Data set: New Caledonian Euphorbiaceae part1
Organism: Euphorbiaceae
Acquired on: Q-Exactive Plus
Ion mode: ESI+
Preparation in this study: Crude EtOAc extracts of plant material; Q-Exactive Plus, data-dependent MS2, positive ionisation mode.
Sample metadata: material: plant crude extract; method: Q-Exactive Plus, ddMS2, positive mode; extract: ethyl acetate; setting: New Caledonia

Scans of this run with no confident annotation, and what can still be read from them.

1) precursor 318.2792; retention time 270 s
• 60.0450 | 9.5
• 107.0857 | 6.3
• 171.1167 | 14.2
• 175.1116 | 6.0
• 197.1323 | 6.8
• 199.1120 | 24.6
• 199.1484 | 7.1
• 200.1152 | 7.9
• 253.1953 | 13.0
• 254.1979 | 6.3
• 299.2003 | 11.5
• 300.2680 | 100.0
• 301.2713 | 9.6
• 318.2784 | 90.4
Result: Fragments with one fitting formula: 107.0857 C8H11+, 60.0450 C2H6NO+. No confident formula. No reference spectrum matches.

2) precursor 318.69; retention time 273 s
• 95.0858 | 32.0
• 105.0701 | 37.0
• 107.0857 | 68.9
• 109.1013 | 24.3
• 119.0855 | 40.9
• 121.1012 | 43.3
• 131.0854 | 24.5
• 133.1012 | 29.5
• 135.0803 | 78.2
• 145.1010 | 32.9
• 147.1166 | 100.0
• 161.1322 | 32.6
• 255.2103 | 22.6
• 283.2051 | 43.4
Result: Fragments with one fitting formula: 109.1013 C8H13+, 107.0857 C8H11+, 105.0701 C8H9+, 95.0858 C7H11+. No confident formula. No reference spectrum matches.

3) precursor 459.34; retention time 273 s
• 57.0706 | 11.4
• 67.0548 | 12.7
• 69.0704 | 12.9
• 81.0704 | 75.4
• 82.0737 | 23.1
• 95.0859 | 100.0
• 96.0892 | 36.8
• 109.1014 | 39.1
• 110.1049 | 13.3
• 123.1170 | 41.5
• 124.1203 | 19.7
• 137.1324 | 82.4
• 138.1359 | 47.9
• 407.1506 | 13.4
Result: Fragments with one fitting formula: 137.1324 C10H17+, 123.1170 C9H15+, 109.1014 C8H13+, 95.0859 C7H11+, 81.0704 C6H9+, 69.0704 C5H9+, 67.0548 C5H7+. No confident formula. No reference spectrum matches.

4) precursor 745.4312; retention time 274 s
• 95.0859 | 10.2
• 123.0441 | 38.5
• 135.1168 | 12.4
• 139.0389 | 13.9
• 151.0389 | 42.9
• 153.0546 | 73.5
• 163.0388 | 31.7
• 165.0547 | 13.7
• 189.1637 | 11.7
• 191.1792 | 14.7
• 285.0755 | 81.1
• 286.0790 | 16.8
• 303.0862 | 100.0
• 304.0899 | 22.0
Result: Fragments with one fitting formula: 153.0546 C8H9O3+, 139.0389 C7H7O3+, 123.0441 C7H7O2+, 95.0859 C7H11+. No confident formula. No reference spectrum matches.

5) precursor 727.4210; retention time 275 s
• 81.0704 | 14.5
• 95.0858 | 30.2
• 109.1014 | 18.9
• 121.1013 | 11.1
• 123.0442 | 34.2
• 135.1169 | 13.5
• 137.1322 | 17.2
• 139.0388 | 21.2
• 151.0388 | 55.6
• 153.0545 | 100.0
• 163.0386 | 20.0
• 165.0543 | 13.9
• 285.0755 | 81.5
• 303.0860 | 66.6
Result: Fragments with one fitting formula: 153.0545 C8H9O3+, 139.0388 C7H7O3+, 137.1322 C10H17+, 123.0442 C7H7O2+, 109.1014 C8H13+, 95.0858 C7H11+, 81.0704 C6H9+. No confident formula. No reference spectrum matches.

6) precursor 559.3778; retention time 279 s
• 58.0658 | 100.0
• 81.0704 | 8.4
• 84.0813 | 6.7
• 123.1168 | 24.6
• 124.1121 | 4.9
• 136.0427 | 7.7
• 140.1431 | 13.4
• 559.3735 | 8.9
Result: Fragments with one fitting formula: 140.1431 C9H18N+, 123.1168 C9H15+, 84.0813 C5H10N+, 81.0704 C6H9+, 58.0658 C3H8N+. No confident formula. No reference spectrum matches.

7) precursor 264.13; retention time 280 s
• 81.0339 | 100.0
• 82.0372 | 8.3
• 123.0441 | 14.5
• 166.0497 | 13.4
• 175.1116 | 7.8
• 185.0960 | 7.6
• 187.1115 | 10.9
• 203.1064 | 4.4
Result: Fragments with one fitting formula: 123.0441 C7H7O2+. No confident formula. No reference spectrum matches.

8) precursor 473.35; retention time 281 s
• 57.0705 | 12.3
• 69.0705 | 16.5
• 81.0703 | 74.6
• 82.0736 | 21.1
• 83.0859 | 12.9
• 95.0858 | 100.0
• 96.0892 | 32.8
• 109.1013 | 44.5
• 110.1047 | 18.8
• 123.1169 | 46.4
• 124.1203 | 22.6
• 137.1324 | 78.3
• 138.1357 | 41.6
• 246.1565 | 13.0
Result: Fragments with one fitting formula: 137.1324 C10H17+, 123.1169 C9H15+, 109.1013 C8H13+, 95.0858 C7H11+, 83.0859 C6H11+, 81.0703 C6H9+, 69.0705 C5H9+, 57.0705 C4H9+. No confident formula. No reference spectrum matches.

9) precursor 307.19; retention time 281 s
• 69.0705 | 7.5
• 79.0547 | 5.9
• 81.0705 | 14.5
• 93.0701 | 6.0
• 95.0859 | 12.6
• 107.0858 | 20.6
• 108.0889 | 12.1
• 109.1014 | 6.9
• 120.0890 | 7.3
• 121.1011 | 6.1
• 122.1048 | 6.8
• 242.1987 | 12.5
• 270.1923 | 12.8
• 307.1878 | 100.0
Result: Fragments with one fitting formula: 109.1014 C8H13+, 107.0858 C8H11+, 95.0859 C7H11+, 93.0701 C7H9+, 81.0705 C6H9+, 79.0547 C6H7+, 69.0705 C5H9+. No confident formula. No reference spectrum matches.

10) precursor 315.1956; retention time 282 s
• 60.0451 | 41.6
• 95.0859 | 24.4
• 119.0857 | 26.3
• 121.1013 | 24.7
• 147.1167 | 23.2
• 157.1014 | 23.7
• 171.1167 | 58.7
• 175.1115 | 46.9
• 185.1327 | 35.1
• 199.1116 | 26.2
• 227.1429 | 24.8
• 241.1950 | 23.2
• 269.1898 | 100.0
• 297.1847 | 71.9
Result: Fragments with one fitting formula: 171.1167 C13H15+, 157.1014 C12H13+, 147.1167 C11H15+, 119.0857 C9H11+, 95.0859 C7H11+. No confident formula. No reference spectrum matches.

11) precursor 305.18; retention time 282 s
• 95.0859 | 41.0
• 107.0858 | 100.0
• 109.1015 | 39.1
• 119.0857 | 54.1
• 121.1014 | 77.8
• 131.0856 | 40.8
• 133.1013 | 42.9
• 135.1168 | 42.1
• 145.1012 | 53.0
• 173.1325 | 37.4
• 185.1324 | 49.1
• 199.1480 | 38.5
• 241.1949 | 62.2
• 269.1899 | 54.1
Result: Fragments with one fitting formula: 119.0857 C9H11+, 109.1015 C8H13+, 107.0858 C8H11+, 95.0859 C7H11+. No confident formula. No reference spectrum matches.

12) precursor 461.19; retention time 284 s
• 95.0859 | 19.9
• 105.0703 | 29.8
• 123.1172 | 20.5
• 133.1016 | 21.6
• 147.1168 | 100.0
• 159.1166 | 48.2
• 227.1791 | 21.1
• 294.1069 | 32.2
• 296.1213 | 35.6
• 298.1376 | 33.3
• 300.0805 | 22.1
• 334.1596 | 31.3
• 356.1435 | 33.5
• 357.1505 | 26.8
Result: Fragments with one fitting formula: 159.1166 C12H15+, 147.1168 C11H15+, 123.1172 C9H15+, 105.0703 C8H9+, 95.0859 C7H11+. No confident formula. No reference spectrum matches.

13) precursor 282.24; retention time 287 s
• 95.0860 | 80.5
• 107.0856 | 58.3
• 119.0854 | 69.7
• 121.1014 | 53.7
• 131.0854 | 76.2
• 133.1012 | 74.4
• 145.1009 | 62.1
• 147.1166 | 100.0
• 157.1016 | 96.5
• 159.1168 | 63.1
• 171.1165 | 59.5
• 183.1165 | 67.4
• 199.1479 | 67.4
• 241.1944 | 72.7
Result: No confident formula. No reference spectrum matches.

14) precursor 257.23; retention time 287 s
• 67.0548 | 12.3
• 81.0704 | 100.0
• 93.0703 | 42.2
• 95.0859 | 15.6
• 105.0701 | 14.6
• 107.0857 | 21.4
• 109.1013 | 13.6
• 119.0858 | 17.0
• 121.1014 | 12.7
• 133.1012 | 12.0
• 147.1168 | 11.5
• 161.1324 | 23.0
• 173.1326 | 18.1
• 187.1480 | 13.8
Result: No confident formula. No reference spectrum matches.

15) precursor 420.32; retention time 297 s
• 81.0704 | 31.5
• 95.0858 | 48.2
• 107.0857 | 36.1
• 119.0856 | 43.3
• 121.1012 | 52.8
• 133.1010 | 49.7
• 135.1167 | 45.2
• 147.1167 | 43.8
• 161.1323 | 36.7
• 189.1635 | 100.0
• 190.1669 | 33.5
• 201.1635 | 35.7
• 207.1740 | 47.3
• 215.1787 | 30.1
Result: Best ion formula, uncertain: C26H43O4+. What was isolated is the M+1 isotope of that ion.

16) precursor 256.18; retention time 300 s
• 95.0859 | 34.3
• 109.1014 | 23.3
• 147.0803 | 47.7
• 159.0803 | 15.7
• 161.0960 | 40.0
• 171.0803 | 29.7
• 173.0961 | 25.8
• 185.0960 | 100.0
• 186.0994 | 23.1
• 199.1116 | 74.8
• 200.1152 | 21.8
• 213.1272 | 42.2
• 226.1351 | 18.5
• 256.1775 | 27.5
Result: Fragments with one fitting formula: 109.1014 C8H13+, 95.0859 C7H11+. No confident formula. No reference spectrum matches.

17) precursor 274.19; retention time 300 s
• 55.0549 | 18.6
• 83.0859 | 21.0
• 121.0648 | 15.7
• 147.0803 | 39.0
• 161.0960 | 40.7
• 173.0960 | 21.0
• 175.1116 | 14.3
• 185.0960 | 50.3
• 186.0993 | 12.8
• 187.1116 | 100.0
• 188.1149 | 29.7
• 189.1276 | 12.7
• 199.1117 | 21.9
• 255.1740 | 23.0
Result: Fragments with one fitting formula: 121.0648 C8H9O+, 83.0859 C6H11+. No confident formula. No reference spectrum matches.

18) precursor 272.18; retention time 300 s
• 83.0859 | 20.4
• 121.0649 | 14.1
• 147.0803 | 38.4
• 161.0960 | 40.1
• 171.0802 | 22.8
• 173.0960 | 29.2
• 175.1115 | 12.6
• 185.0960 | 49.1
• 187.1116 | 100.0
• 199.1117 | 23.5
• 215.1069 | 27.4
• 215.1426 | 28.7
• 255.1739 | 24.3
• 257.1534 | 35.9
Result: Fragments with one fitting formula: 83.0859 C6H11+. No confident formula. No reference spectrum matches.

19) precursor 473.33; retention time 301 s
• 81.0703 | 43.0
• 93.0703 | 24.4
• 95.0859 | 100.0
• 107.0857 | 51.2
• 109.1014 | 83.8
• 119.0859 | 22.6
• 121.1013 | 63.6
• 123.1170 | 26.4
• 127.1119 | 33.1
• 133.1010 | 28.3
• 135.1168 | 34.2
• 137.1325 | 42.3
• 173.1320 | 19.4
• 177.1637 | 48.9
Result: Fragments with one fitting formula: 137.1325 C10H17+, 127.1119 C8H15O+, 123.1170 C9H15+, 119.0859 C9H11+, 109.1014 C8H13+, 107.0857 C8H11+, 95.0859 C7H11+, 93.0703 C7H9+, 81.0703 C6H9+. No confident formula. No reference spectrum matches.

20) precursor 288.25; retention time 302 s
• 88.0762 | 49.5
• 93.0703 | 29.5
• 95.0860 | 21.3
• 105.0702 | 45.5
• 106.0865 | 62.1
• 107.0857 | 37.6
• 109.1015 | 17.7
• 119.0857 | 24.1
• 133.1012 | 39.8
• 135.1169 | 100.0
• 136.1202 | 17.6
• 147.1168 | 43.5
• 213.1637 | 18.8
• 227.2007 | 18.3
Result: Fragments with one fitting formula: 88.0762 C4H10NO+. No confident formula. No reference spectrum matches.

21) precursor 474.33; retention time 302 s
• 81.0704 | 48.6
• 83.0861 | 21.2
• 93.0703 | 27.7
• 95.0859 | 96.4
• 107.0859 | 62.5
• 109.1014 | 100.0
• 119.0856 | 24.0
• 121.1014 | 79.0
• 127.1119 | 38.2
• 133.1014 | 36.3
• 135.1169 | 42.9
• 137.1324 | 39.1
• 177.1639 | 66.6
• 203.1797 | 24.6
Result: Ion formula C29H45O5+; adduct and structure open. What was isolated is the M+1 isotope of that ion.

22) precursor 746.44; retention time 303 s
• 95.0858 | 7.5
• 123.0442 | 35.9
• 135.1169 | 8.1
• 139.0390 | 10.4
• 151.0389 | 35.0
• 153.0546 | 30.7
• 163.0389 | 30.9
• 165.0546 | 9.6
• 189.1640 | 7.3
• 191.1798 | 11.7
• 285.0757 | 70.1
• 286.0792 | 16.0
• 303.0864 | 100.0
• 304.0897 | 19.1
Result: Fragments with one fitting formula: 153.0546 C8H9O3+, 139.0390 C7H7O3+, 123.0442 C7H7O2+, 95.0858 C7H11+. No confident formula. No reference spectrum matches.

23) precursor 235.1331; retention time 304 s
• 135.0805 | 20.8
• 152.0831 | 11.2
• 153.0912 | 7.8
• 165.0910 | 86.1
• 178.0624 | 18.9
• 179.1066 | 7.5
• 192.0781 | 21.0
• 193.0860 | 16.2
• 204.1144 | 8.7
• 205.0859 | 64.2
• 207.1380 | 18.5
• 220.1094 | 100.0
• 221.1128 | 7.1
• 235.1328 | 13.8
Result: Fragments with one fitting formula: 135.0805 C9H11O+. No confident formula. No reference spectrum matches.

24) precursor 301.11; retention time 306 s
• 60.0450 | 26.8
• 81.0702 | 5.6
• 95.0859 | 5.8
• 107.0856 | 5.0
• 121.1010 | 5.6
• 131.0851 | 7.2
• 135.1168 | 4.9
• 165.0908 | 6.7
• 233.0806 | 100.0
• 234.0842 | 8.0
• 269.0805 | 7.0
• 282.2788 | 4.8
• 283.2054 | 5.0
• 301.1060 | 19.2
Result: Fragments with one fitting formula: 131.0851 C10H11+, 107.0856 C8H11+, 95.0859 C7H11+, 81.0702 C6H9+, 60.0450 C2H6NO+. No confident formula. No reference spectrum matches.

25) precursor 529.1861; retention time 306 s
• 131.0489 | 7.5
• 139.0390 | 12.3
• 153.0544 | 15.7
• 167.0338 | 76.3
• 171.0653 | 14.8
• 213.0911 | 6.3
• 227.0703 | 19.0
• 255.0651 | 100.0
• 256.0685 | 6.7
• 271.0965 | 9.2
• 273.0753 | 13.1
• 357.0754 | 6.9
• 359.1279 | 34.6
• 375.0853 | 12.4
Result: Fragments with one fitting formula: 171.0653 C8H11O4+, 153.0544 C8H9O3+, 139.0390 C7H7O3+. No confident formula. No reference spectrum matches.

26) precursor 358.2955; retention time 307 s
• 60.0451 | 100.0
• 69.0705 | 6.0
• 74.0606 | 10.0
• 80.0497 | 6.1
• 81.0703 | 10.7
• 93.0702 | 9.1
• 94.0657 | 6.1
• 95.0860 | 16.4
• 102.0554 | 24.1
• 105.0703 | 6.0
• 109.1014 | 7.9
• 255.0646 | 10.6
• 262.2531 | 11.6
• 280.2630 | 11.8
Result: Fragments with one fitting formula: 109.1014 C8H13+, 105.0703 C8H9+, 102.0554 C4H8NO2+, 95.0860 C7H11+, 94.0657 C6H8N+, 93.0702 C7H9+, 81.0703 C6H9+, 80.0497 C5H6N+, 74.0606 C3H8NO+, 69.0705 C5H9+. No confident formula. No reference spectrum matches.

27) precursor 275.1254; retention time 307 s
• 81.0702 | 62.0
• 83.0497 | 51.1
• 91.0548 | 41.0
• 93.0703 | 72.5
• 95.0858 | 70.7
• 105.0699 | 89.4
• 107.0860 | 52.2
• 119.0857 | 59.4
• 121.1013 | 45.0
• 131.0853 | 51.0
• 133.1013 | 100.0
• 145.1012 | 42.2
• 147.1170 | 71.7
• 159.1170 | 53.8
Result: Fragments with one fitting formula: 159.1170 C12H15+, 147.1170 C11H15+, 145.1012 C11H13+, 131.0853 C10H11+, 119.0857 C9H11+, 107.0860 C8H11+, 105.0699 C8H9+, 95.0858 C7H11+, 93.0703 C7H9+, 91.0548 C7H7+, 83.0497 C5H7O+, 81.0702 C6H9+. Often a marker: 91.0548 (benzyl or tropylium); isomers are possible. No confident formula. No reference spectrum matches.

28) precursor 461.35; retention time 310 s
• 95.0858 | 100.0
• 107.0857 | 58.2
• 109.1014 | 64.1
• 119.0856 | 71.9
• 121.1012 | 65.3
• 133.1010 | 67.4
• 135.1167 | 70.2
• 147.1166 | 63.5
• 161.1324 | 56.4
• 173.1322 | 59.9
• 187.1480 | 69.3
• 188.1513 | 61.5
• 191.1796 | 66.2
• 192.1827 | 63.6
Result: Fragments with one fitting formula: 173.1322 C13H17+, 161.1324 C12H17+, 147.1166 C11H15+, 119.0856 C9H11+, 109.1014 C8H13+, 107.0857 C8H11+, 95.0858 C7H11+. No confident formula. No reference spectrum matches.

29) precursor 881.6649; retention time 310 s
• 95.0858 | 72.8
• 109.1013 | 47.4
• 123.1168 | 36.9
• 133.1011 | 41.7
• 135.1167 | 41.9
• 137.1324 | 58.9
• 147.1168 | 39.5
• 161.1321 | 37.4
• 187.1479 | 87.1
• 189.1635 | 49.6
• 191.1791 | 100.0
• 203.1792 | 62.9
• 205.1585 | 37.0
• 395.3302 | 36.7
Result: Fragments with one fitting formula: 161.1321 C12H17+, 147.1168 C11H15+, 137.1324 C10H17+, 123.1168 C9H15+, 109.1013 C8H13+, 95.0858 C7H11+. No confident formula. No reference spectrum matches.
